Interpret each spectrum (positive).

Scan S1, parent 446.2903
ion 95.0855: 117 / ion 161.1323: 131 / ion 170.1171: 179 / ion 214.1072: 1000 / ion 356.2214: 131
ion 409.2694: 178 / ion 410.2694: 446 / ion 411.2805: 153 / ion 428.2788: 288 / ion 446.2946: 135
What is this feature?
C26H40NO5+; most likely C26H39NO5 as [M+H]+. No structure assigned. Observed at 6.0 min.
Annotated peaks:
- 95.0855 C7H11+
- 161.1323 C12H17+
- 170.1171 C9H16NO2+
- 214.1072 C10H16NO4+
- 356.2214 C22H30NO3+ (C4H10O2 lost)
- 410.2694 C26H36NO3+ (2 H2O lost)
- 428.2788 C26H38NO4+ (H2O lost)
- 446.2946 C26H40NO5+ (precursor)

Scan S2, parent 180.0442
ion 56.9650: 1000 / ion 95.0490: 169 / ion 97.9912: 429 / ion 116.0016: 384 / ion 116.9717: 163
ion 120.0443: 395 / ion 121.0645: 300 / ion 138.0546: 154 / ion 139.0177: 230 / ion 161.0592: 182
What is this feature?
Likely calcium adduct ion: CaC6H10N3O+. This scan alone may not settle the call. Observed at 6.1 min.

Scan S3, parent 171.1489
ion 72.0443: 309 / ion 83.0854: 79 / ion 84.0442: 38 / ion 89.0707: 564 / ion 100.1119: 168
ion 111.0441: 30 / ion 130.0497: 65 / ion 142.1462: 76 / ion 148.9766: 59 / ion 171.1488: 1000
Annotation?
Tentatively 3-Cyclohexyl-1,1-dimethylurea, CN(C)C(=O)NC1CCCCC1 (C9H18N2O, [M+H]+). Observed at 6.1 min.
Annotated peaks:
- 72.0443 C3H6NO+ (C6H13N lost)
- 83.0854 C6H11+ (C3H8N2O lost)
- 84.0442 C4H6NO+ (C5H13N lost)
- 89.0707 C3H9N2O+ (C6H10 lost)
- 100.1119 C6H14N+ (C3H5NO lost)
- 171.1488 C9H19N2O+ (precursor)
Chance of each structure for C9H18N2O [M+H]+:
- 3-Cyclohexyl-1,1-dimethylurea, CN(C)C(=O)NC1CCCCC1 0.61
- none of these 0.39

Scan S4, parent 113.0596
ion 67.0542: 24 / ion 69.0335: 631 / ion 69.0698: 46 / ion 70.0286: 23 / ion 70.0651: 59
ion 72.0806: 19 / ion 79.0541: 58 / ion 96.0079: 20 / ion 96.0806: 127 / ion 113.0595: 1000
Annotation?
Tentatively (Hydroxyethyl)methacrylate, C=C(C)C(=O)OCCO (C6H10O3, [M+H-H2O]+). Observed at 5.8 min.
Annotated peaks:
- 69.0335 C4H5O+ (C2H4O lost)
- 69.0698 C5H9+ (CO2 lost)
- 113.0595 C6H9O2+ (precursor)
Chance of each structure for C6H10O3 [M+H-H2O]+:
- (Hydroxyethyl)methacrylate, C=C(C)C(=O)OCCO 0.67
- none of these 0.33

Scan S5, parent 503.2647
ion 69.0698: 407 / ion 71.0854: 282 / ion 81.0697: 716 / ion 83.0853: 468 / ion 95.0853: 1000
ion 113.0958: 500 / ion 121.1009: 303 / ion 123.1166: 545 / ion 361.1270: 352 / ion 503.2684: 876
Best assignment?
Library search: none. Formula candidates: C28H39O8+ (score 0.19, explains 96%). Small ions: 123.1166 C9H15+, 121.1009 C9H13+, 113.0958 C7H13O+, 95.0853 C7H11+, 83.0853 C6H11+, 81.0697 C6H9+, 71.0854 C5H11+, 69.0698 C5H9+. Observed at 5.4 min.

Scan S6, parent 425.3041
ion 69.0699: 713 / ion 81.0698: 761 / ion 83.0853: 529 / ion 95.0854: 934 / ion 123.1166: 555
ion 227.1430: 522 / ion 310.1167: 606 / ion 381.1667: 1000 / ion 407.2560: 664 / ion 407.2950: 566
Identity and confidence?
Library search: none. Formula: undetermined. Mass differences fit H2O to 407.2950. Small ions: 123.1166 C9H15+, 95.0854 C7H11+, 83.0853 C6H11+, 81.0698 C6H9+, 69.0699 C5H9+. Observed at 6.0 min.

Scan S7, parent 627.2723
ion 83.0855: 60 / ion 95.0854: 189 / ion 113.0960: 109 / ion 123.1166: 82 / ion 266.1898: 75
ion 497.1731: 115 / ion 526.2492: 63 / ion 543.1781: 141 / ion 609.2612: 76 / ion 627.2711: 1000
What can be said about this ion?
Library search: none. Formula: undetermined. Mass differences fit H2O to 609.2612. Small ions: 123.1166 C9H15+, 113.0960 C7H13O+, 95.0854 C7H11+, 83.0855 C6H11+. Observed at 6.0 min.

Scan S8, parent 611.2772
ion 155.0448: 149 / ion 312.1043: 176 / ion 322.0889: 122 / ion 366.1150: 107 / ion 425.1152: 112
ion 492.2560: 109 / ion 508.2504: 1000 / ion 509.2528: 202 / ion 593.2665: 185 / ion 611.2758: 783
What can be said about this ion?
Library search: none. Formula candidates: C33H43N2O7S+ (score 0.63, explains 97%). Top candidate: [M+H]+ of C33H42N2O7S. If C33H43N2O7S+: fragment formulas: 593.2665 C33H41N2O6S+, 508.2504 C30H38NO4S+, 492.2560 C30H38NO3S+, 425.1152 C22H21N2O5S+, 366.1150 C21H20NO3S+, 322.0889 C19H16NO2S+, 312.1043 C18H18NO2S+, 155.0448 C6H7N2O3+. Mass differences fit H2O to 593.2665. Observed at 6.2 min.

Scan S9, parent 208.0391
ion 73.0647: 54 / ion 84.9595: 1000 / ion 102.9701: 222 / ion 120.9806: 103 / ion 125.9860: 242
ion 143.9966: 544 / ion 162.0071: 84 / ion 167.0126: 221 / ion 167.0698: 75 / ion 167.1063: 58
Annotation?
Likely inorganic or metal-containing ion. This scan alone may not settle the call. Observed at 5.9 min.

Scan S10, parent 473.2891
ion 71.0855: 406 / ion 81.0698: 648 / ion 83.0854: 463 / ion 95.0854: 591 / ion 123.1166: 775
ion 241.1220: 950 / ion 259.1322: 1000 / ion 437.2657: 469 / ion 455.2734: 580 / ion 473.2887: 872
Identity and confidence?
Tentative composition C28H41O6+. Observed at 5.2 min.
Annotated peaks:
- 71.0855 C5H11+
- 81.0698 C6H9+
- 83.0854 C6H11+
- 95.0854 C7H11+
- 123.1166 C9H15+
- 241.1220 C16H17O2+
- 259.1322 C16H19O3+
- 473.2887 C28H41O6+ (precursor)

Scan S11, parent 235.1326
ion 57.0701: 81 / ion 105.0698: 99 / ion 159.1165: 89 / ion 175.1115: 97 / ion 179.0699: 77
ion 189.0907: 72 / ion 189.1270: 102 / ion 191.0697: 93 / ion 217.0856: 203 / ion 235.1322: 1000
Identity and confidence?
C14H19O3+; most likely C14H18O3 as [M+H]+. No structure assigned. Observed at 5.6 min.
Annotated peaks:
- 57.0701 C4H9+
- 105.0698 C8H9+
- 159.1165 C12H15+ (C2H4O3 lost)
- 175.1115 C12H15O+ (C2H4O2 lost)
- 179.0699 C10H11O3+ (C4H8 lost)
- 189.0907 C12H13O2+ (C2H6O lost)
- 189.1270 C13H17O+ (CH2O2 lost)
- 191.0697 C11H11O3+ (C3H8 lost)
- 235.1322 C14H19O3+ (precursor)
Chance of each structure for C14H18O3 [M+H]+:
- 4-methoxy-5-methyl-6-(3-methylhexa-1,3-dienyl)pyran-2-one, CCC=C(C)C=Cc1oc(=O)cc(OC)c1C 0.08
- CC=C(C)C=C(C)c1oc(=O)cc(OC)c1C 0.04
- none of these 0.88

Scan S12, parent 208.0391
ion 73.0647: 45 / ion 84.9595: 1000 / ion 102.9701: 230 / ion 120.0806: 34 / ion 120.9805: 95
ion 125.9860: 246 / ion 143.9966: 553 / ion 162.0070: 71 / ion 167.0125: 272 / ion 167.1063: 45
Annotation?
Likely calcium adduct ion: CaC7H10N3O2+. This scan alone may not settle the call. Observed at 6.2 min.

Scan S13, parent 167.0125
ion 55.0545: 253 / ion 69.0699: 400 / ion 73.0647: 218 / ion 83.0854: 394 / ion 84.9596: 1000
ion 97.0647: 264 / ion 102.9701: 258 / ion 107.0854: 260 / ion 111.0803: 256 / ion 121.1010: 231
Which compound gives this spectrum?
Likely calcium adduct ion: CaC5H7N2O2+. This scan alone may not settle the call. Observed at 5.2 min.

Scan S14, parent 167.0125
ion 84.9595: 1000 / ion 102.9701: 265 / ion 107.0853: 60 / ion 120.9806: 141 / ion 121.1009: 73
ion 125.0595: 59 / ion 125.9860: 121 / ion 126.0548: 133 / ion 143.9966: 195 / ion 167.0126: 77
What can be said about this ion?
Likely inorganic or metal-containing ion. Observed at 6.3 min.

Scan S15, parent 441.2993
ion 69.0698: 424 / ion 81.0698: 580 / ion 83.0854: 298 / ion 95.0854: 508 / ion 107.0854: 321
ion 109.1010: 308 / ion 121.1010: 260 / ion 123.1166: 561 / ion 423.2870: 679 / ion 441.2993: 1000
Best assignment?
Ion formula C28H41O4+; adduct and structure open. Observed at 5.3 min.
Annotated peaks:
- 69.0698 C5H9+
- 81.0698 C6H9+
- 83.0854 C6H11+
- 95.0854 C7H11+
- 107.0854 C8H11+
- 109.1010 C8H13+
- 121.1010 C9H13+
- 123.1166 C9H15+
- 441.2993 C28H41O4+ (precursor)

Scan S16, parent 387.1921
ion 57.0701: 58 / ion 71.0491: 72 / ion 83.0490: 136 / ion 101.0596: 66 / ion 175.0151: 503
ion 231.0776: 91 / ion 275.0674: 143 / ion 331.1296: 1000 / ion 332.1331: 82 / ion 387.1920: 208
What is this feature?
Tentative composition C21H27N2O5+. Observed at 5.7 min.

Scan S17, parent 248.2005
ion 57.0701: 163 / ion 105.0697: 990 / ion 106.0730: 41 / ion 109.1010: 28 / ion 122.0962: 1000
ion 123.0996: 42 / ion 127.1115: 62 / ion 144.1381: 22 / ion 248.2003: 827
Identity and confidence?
Tentatively N-(2-phenylethyl)octanamide, CCCCCCCC(=O)NCCc1ccccc1 (C16H25NO, [M+H]+). Observed at 6.1 min.
Annotated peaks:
- 57.0701 C4H9+
- 105.0697 C8H9+
- 122.0962 C8H12N+
- 127.1115 C8H15O+
- 248.2003 C16H26NO+ (precursor)
Chance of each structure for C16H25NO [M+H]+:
- N-(2-phenylethyl)octanamide, CCCCCCCC(=O)NCCc1ccccc1 0.57
- none of these 0.43

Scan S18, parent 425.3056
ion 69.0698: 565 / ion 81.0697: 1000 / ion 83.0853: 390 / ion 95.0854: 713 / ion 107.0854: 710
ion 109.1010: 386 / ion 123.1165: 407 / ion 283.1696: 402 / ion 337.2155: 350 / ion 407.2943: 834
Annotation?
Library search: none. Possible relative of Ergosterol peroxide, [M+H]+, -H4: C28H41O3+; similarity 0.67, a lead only. Formula candidates: C28H41O3+ (score 0.86, explains 100%). If C28H41O3+: peaks explained: 407.2943 C28H39O2+, 337.2155 C23H29O2+, 283.1696 C19H23O2+, 123.1165 C9H15+, 109.1010 C8H13+, 107.0854 C8H11+, 95.0854 C7H11+, 83.0853 C6H11+, 81.0697 C6H9+, 69.0698 C5H9+. Mass differences fit H2O to 407.2943. Observed at 5.3 min.

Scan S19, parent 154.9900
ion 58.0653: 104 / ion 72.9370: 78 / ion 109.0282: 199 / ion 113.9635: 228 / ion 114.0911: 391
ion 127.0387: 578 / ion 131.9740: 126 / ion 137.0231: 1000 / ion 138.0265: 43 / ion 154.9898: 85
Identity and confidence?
Likely iron adduct ion: FeC4H7N2O+. This scan alone may not settle the call. Observed at 6.2 min.

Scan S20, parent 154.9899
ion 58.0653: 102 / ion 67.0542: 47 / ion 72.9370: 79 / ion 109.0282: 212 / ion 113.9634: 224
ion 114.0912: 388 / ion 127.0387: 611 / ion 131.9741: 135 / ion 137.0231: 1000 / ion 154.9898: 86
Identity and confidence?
Likely iron adduct ion: FeC4H7N2O+. This scan alone may not settle the call. Observed at 6.0 min.

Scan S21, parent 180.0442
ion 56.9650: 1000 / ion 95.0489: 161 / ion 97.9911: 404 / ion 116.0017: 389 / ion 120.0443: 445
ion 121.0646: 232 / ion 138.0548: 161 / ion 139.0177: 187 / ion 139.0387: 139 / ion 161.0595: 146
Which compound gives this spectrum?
Likely calcium adduct ion: CaC6H10N3O+. This scan alone may not settle the call. Observed at 5.9 min.

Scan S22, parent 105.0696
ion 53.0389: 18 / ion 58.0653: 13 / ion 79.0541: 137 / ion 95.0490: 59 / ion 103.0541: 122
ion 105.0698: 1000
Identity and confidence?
Ion formula C8H9+; adduct and structure open. Observed at 5.2 min.

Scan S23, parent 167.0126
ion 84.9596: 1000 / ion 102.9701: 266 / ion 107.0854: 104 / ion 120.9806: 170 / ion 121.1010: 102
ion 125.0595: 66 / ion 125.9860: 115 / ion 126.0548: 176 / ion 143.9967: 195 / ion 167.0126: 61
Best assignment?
Likely calcium adduct ion: CaC5H7N2O2+. Observed at 5.6 min.

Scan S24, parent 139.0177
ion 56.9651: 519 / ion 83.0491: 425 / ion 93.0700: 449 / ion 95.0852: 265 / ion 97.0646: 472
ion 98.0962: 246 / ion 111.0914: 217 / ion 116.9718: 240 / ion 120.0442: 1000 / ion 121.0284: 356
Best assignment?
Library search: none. Formula: undetermined. Observed at 6.0 min.

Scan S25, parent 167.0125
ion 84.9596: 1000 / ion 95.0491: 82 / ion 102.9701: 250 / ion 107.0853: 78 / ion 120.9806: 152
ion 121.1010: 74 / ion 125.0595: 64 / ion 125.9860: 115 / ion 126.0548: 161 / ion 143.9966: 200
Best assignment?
Likely calcium adduct ion: CaC5H7N2O2+. Observed at 5.8 min.

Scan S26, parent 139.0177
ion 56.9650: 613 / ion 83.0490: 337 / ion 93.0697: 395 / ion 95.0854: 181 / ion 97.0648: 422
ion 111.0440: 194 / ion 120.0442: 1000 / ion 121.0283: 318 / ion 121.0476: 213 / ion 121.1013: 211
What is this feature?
Likely calcium adduct ion: CaC4H7N2O+. This scan alone may not settle the call. Observed at 5.6 min.

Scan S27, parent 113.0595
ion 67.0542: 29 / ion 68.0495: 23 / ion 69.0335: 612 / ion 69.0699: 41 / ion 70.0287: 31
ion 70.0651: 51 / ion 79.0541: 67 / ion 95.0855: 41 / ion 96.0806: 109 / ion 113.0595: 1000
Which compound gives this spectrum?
Tentatively (Hydroxyethyl)methacrylate, C=C(C)C(=O)OCCO (C6H10O3, [M+H-H2O]+). Observed at 5.6 min.
Annotated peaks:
- 67.0542 C5H7+ (CH2O2 lost)
- 69.0335 C4H5O+ (C2H4O lost)
- 69.0699 C5H9+ (CO2 lost)
- 113.0595 C6H9O2+ (precursor)
Chance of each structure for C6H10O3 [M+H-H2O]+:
- (Hydroxyethyl)methacrylate, C=C(C)C(=O)OCCO 0.67
- none of these 0.33

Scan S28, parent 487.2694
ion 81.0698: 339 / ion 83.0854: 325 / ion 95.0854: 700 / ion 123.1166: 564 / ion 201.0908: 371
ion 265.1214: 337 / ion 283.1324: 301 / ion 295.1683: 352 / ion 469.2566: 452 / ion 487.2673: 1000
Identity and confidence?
Tentative composition C28H39O7+. This scan alone may not settle the call. Observed at 5.5 min.
Annotated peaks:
- 81.0698 C6H9+
- 83.0854 C6H11+
- 95.0854 C7H11+
- 123.1166 C9H15+
- 201.0908 C13H13O2+
- 265.1214 C18H17O2+
- 283.1324 C18H19O3+
- 295.1683 C20H23O2+
- 469.2566 C28H37O6+ (H2O lost)
- 487.2673 C28H39O7+ (precursor)
Chance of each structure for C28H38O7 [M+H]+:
- Bongkrek acid, COC(CC=CC=CCCC=CCC(C)C=CC(=CC(=O)O)CC(=O)O)C(C)=CC=C(C)C(=O)O 0.19
- none of these 0.81

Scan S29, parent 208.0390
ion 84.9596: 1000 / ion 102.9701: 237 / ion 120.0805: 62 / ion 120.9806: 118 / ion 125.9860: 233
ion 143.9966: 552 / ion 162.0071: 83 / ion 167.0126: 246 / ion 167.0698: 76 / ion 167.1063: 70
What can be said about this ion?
Likely inorganic or metal-containing ion. This scan alone may not settle the call. Observed at 5.7 min.

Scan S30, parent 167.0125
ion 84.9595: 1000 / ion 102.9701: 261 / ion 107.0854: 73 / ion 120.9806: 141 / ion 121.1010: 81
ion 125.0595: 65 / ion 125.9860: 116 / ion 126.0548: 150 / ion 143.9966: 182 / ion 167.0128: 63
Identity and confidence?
Likely inorganic or metal-containing ion. Observed at 6.0 min.

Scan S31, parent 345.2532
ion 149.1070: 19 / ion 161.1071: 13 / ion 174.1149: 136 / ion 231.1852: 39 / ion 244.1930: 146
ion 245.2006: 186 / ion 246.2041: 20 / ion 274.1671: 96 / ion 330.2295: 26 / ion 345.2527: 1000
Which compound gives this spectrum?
C21H33N2O2+; most likely C21H32N2O2 as [M+H]+. No structure assigned. Observed at 5.2 min.
Annotated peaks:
- 149.1070 C9H13N2+
- 161.1071 C10H13N2+
- 174.1149 C11H14N2+•
- 231.1852 C15H23N2+
- 244.1930 C16H24N2+•
- 245.2006 C16H25N2+
- 274.1671 C16H22N2O2+•
- 330.2295 C20H30N2O2+•
- 345.2527 C21H33N2O2+ (precursor)

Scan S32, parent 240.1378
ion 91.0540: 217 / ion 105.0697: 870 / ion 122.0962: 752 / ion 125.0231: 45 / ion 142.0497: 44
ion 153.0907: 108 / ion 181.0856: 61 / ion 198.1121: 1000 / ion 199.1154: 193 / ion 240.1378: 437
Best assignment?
C16H18NO+; most likely C16H17NO as [M+H]+. No structure assigned. Observed at 5.1 min.
Annotated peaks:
- 91.0540 C7H7+
- 105.0697 C8H9+
- 122.0962 C8H12N+
- 240.1378 C16H18NO+ (precursor)
Chance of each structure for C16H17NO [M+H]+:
- 2-phenyl-N-(2-phenylethyl)acetamide, O=C(Cc1ccccc1)NCCc1ccccc1 0.13
- none of these 0.87

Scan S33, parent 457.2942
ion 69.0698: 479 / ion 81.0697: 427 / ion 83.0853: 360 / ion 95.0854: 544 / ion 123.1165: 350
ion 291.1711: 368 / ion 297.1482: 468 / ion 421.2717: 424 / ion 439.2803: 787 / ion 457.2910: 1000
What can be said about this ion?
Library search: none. Formula: undetermined. Small ions: 123.1165 C9H15+, 95.0854 C7H11+, 83.0853 C6H11+, 81.0697 C6H9+, 69.0698 C5H9+. Observed at 6.2 min.

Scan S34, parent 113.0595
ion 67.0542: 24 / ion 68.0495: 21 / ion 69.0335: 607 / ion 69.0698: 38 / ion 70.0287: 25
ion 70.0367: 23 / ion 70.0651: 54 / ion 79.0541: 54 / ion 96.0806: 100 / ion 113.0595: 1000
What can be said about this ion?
Tentatively (Hydroxyethyl)methacrylate, C=C(C)C(=O)OCCO (C6H10O3, [M+H-H2O]+). Observed at 6.2 min.
Annotated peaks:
- 69.0335 C4H5O+ (C2H4O lost)
- 69.0698 C5H9+ (CO2 lost)
- 113.0595 C6H9O2+ (precursor)
Chance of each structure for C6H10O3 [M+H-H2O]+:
- (Hydroxyethyl)methacrylate, C=C(C)C(=O)OCCO 0.67
- none of these 0.33

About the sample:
Species: Alternaria
Mass spectrometer: Q Exactive
Extract: ethyl acetate
Method: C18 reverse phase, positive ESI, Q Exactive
Time: 3 weeks
Material: fungal culture extract
Study: Chemical and Genetic Fungal Diversity
Tags: LCMS, ALTERNARIA
